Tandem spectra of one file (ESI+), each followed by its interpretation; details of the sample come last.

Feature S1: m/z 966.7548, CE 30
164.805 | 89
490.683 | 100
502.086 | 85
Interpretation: Tentative composition C63H100NO6+. This scan alone may not settle the call. Much of the strong signal is not assigned to this ion. Observed at 1197 s.

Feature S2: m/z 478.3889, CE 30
88.112 | 100 = C5H14N+
Interpretation: Composition C29H52NO4+; not identified further. Observed at 1197 s.

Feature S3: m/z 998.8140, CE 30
109.101 | 5 = C8H13+
121.101 | 3
123.118 | 3
265.254 | 6
310.311 | 27 = C20H40NO+
311.319 | 2
577.523 | 2
591.535 | 100 = C38H71O4+
592.537 | 10
Interpretation: Likely formula C58H112NO9P ([M+H]+, ion C58H113NO9P+). Class: Glycerophospholipids. Observed at 1197 s.
Chance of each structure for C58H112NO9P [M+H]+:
  CCCCCCCCC=CCCCCCCCC(=O)OC(COC(=O)CCCCCCCCCCCCCCCC)COP(=O)(O)OCCNC(=O)CCCCCCCCCCCCCCCCC, p=0.11
  CCCCCCCCC=CCCCCCCCC(=O)OCC(COP(=O)(O)OCCNC(=O)CCCCCCCCCCCCCCCCC)OC(=O)CCCCCCCCCCCCCCCC, p=0.08
  other, p=0.81

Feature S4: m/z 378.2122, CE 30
88.112 | 100 = C5H14N+
116.084 | 39
139.860 | 43
160.125 | 37 = C12H16+•
222.872 | 41
306.247 | 43
Interpretation: Tentative composition C17H32NO8+. This scan alone may not settle the call. Observed at 1197 s.

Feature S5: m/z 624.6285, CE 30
88.112 | 5 = C5H14N+
311.293 | 34 = C20H39O2+
327.398 | 3
340.357 | 39 = C22H46NO+
358.366 | 3
624.628 | 100 = C40H82NO3+ (precursor)
Interpretation: Likely formula C40H81NO3 ([M+H]+, ion C40H82NO3+). Observed at 1197 s.
Chance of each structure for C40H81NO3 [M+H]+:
  2-[2-hydroxyethyl(octadecyl)amino]ethyl octadecanoate, CCCCCCCCCCCCCCCCCCN(CCO)CCOC(=O)CCCCCCCCCCCCCCCCC, p=0.30
  other, p=0.70

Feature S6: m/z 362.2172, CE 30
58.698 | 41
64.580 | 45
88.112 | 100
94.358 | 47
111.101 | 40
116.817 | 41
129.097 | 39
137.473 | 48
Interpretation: Tentative composition C17H32NO7+. This scan alone may not settle the call. Much of the strong signal is not assigned to this ion. Observed at 1197 s.

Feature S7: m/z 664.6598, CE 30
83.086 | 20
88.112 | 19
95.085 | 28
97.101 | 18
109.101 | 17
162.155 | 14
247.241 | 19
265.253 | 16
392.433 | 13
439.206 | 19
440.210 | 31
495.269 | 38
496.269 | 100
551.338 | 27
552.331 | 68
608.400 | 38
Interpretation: Tentative composition C43H86NO3+. This scan alone may not settle the call. Much of the strong signal is not assigned to this ion. Observed at 1197 s.

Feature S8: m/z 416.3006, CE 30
88.112 | 100 = C5H14N+
95.084 | 22
102.128 | 32 = C6H16N+
119.085 | 20 = C9H11+
125.027 | 19
126.169 | 22
147.156 | 20
148.923 | 21
318.127 | 27
Interpretation: Tentative composition C22H42NO6+. This scan alone may not settle the call. The spectrum may be mixed. Observed at 1198 s.

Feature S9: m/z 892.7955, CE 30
95.086 | 100 = C7H11+
105.070 | 55 = C8H9+
109.101 | 60 = C8H13+
119.085 | 48 = C9H11+
121.102 | 70 = C9H13+
123.117 | 45 = C9H15+
224.863 | 46
287.239 | 48
332.331 | 46 = C23H42N+
575.501 | 72
589.525 | 83
Interpretation: Tentative composition C55H106NO7+. This scan alone may not settle the call. Observed at 1198 s.

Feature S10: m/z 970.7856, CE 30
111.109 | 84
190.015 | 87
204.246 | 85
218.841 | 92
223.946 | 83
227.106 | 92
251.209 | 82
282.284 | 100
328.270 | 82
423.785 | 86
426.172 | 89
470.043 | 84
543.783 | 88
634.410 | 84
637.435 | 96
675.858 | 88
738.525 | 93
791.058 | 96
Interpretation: Tentative composition C63H104NO6+. Much of the strong signal is not assigned to this ion. Observed at 1198 s.

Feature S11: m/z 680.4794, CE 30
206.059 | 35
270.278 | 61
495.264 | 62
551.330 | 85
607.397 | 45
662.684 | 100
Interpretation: Tentative composition C42H67NO4P+. Observed at 1198 s.

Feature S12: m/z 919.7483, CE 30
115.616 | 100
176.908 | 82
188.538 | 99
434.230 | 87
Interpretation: Tentative composition C58H99N2O6+. Another ion of the same compound would help confirm this. Much of the strong signal is not assigned to this ion. Observed at 1198 s.

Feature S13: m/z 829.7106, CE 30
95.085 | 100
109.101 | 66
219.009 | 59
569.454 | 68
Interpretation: Tentative composition C52H94NO6+. Observed at 1198 s.

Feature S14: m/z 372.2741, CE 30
51.828 | 21
79.173 | 24
88.112 | 100 = C5H14N+
91.696 | 20
102.128 | 40 = C6H16N+
134.181 | 24
Interpretation: Tentative composition C20H38NO5+. The spectrum may be mixed. Observed at 1198 s.

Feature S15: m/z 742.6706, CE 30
79.054 | 29 = C6H7+
81.070 | 48 = C6H9+
83.085 | 42 = C6H11+
93.070 | 34 = C7H9+
95.085 | 49 = C7H11+
97.101 | 56 = C7H13+
107.085 | 30 = C8H11+
109.101 | 33 = C8H13+
111.117 | 39 = C8H15+
119.086 | 35 = C9H11+
121.101 | 63 = C9H13+
135.117 | 34 = C10H15+
159.117 | 26 = C12H15+
161.132 | 27 = C12H17+
171.117 | 26 = C13H15+
267.210 | 40 = C20H27+
285.222 | 45
303.231 | 100 = C20H31O2+
Interpretation: Likely formula C48H84O4 ([M+NH4]+, ion C48H88NO4+). Observed at 1199 s.

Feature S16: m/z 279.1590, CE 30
76.213 | 3
107.017 | 3
125.637 | 3
149.023 | 100 = C8H5O3+
Interpretation: Composition C16H23O4+; not identified further. This scan alone may not settle the call. Observed at 1199 s.
Chance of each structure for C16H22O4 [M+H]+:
  Dibutyl phthalate, CCCCOC(=O)c1ccccc1C(=O)OCCCC, p=0.23
  Octyl hydrogen phthalate, CCCCCCCCOC(=O)c1ccccc1C(=O)O, p=0.05
  Diisobutyl phthalate, CC(C)COC(=O)c1ccccc1C(=O)OCC(C)C, p=0.04
  other, p=0.68

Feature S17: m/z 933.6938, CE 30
107.086 | 2 = C8H11+
121.102 | 3 = C9H13+
131.086 | 2 = C10H11+
135.158 | 2
325.213 | 3 = C20H30NaO2+
325.273 | 5 = C20H37O3+
609.485 | 4 = C38H66NaO4+
631.470 | 24
632.484 | 3
665.455 | 14
690.573 | 2
825.765 | 2
933.693 | 100 = C60H94NaO6+ (precursor)
Interpretation: Tentative composition C60H94NaO6+. Observed at 1199 s.

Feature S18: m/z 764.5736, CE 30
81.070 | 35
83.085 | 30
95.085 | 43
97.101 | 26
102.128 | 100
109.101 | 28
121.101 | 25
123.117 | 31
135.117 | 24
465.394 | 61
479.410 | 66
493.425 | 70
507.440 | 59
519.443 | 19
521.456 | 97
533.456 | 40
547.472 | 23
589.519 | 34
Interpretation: Low-mass fragments fit 123.117 C9H15+, 121.101 C9H13+, 109.101 C8H13+, 102.128 C6H16N+, 97.101 C7H13+, 95.085 C7H11+, 83.085 C6H11+, 81.070 C6H9+. No formula scored well. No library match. The spectrum may be mixed. Observed at 1199 s.

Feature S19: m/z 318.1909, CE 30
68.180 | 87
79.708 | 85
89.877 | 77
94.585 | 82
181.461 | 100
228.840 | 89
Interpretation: Tentative composition C15H28NO6+. This scan alone may not settle the call. Much of the strong signal is not assigned to this ion. Observed at 1199 s.

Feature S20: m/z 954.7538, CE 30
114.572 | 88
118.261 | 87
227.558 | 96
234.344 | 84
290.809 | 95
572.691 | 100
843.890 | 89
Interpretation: Tentative composition C62H100NO6+. This scan alone may not settle the call. Much of the strong signal is not assigned to this ion. Observed at 1199 s.

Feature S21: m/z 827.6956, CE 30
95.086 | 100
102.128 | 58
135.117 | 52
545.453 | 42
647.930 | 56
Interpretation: Composition C52H92NO6+; not identified further. Class: Glycerolipids. What was isolated is the M+1 isotope of that ion. Observed at 1199 s.

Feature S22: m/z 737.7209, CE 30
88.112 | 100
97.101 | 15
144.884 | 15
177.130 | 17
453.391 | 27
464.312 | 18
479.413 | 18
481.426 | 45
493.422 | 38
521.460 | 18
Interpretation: Tentative composition C47H94NO4+. What was isolated is the M+1 isotope of that ion. Observed at 1199 s.

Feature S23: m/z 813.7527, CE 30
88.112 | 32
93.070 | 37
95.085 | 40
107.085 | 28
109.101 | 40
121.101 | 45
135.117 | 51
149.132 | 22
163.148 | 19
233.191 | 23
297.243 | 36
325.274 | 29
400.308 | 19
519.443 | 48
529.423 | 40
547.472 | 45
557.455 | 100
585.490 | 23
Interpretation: Low-mass fragments fit 109.101 C8H13+, 107.085 C8H11+, 95.085 C7H11+, 93.070 C7H9+, 88.112 C5H14N+. No formula scored well. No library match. Observed at 1200 s.

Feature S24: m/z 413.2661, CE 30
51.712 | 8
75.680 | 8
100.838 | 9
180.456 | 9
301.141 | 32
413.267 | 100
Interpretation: Composition C24H38NaO4+; not identified further. This scan alone may not settle the call. Observed at 1200 s.

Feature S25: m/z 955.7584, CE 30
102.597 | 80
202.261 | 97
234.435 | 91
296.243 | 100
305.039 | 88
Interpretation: Tentative composition C62H100NO6+. What was isolated is the M+1 isotope of that ion. Observed at 1200 s.

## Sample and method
Source: Caenorhabditis elegans
Mass spectrometer: Thermo Orbitrap ID-X Tribrid
Sample metadata: medium: NGM plates with OP50, 51 mM NaCl; time: day 1 adult; material: whole worms (day 1 adults); method: positive mode lipidomics, C18; genotype: osm-8(dr170) mutant; sample source: C.Elegans tissue
Study: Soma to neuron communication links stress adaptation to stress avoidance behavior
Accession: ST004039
